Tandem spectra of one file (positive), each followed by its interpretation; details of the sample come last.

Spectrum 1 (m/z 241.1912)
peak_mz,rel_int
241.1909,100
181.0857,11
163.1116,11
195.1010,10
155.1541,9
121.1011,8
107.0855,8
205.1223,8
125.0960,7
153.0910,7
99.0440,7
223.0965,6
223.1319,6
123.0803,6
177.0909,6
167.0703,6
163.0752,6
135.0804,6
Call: Tentative composition C13H25N2O2+. The call may need more than this one scan. Confidence 0.77. Retention 4.2 min.
Peak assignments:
241.1909 precursor
163.1116 C11H15O+ loss of C2H10N2O
155.1541 C9H19N2+ loss of C4H6O2
153.0910 C9H13O2+ loss of C4H12N2
125.0960 C8H13O+
123.0803 C8H11O+
121.1011 C9H13+
107.0855 C8H11+
99.0440 C5H7O2+

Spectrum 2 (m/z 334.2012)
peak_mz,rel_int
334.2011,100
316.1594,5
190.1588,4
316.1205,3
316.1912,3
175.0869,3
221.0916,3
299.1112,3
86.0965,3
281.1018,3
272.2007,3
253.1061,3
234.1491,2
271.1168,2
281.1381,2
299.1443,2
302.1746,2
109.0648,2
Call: Tentative composition C19H28NO4+. Confidence 0.85. Retention 4.2 min.
Peak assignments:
334.2011 precursor
316.1912 C19H26NO3+ loss of H2O
302.1746 C18H24NO3+ loss of CH4O
272.2007 C18H26NO+ loss of CH2O3
234.1491 C14H20NO2+
190.1588 C13H20N+
109.0648 C7H9O+
86.0965 C5H12N+

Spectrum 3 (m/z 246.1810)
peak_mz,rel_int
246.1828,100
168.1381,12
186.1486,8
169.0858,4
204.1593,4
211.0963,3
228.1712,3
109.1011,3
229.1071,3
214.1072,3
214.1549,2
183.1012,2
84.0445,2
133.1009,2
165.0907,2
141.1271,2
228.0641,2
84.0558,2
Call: Neutral losses: H2O to 228.1712, CH4O to 214.1549. Tentative formulas, best first: C11H24N3O3+ (score 0.58, explains 60%). Top candidate: [M+H]+ of C11H23N3O3. Assuming C11H24N3O3+: fragments: 228.1712 C11H22N3O2+, 214.1549 C10H20N3O2+, 204.1593 C10H22NO3+, 186.1486 C10H20NO2+, 168.1381 C10H18NO+, 141.1271 C9H17O+, 133.1009 C10H13+, 109.1011 C8H13+, 84.0558 C3H6N3+, 84.0445 C4H6NO+. Retention 4.2 min.

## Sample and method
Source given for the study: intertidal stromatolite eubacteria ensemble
Acquired on: Q Exactive
Sample: method: C18 reverse phase, positive ESI, Q Exactive; material: pool water (dissolved organic matter); setting: marine water; site: S9; extract: methanol (100%)
Data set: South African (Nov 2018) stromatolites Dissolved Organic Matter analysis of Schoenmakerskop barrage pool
